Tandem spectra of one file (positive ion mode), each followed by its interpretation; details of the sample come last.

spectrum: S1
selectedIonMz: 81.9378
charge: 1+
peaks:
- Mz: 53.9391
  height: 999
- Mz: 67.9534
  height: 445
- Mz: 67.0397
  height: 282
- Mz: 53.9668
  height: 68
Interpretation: Reads as inorganic or metal-containing ion.

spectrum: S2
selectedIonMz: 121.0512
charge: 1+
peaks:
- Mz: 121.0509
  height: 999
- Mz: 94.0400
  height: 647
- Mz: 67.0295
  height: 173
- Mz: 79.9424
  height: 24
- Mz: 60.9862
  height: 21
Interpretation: Precursor loses HCN to 94.0400. Main product ions: 94.0400 C4H4N3+, 67.0295 C3H3N2+. [M+H]+ of C5H4N4, probably Purine, c1ncc2nc[nH]c2n1. Class: Diazines.
Possible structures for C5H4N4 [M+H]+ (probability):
- Purine, c1ncc2nc[nH]c2n1 (0.80)
- 4-aminopyrimidine-5-carbonitrile, N#Cc1cncnc1N (0.04)
- 1H-pyrrolo[2,3-d]imidazol-5-imine, N=C1C=c2[nH]cnc2=N1 (0.03)
- not listed (0.13)

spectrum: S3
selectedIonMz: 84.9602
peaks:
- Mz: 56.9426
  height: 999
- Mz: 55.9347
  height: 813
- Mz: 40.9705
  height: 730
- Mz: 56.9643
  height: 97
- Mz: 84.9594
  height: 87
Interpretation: Reads as inorganic or metal-containing ion.

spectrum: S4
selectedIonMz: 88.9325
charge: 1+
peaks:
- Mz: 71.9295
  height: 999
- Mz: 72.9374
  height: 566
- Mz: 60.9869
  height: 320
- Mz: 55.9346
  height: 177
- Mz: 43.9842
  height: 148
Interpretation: Reads as inorganic or metal-containing ion.

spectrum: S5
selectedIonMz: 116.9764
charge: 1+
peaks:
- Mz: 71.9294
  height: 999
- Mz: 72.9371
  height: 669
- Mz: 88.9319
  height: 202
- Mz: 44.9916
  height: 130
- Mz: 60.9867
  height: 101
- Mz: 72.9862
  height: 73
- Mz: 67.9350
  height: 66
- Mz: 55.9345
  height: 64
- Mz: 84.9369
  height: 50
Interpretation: Reads as inorganic or metal-containing ion.

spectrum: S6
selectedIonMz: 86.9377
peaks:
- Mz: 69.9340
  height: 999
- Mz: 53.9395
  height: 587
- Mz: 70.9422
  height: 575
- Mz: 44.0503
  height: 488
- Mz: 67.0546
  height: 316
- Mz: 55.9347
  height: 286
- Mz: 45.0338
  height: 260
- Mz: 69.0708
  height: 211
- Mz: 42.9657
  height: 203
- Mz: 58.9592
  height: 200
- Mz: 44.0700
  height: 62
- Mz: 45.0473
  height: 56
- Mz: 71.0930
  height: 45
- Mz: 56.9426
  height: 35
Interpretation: No confident match or formula.

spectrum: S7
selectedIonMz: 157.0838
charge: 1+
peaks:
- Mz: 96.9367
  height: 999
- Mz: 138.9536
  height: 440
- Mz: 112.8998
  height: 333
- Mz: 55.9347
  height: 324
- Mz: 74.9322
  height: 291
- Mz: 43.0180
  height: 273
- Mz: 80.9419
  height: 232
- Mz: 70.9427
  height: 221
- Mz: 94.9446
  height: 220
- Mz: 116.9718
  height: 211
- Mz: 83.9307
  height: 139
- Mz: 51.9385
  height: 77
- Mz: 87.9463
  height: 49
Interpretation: Reads as inorganic or metal-containing ion. This scan alone may not settle the call.

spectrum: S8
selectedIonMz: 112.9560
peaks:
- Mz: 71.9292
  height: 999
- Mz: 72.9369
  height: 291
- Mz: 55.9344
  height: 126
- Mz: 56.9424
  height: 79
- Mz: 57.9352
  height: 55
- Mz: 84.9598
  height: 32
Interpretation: Reads as inorganic or metal-containing ion.

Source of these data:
Sample origin: Homo sapiens
Mass spectrometer: 6545 Q-TOF LC/MS
Run details: dose: 25 uL injection
Title: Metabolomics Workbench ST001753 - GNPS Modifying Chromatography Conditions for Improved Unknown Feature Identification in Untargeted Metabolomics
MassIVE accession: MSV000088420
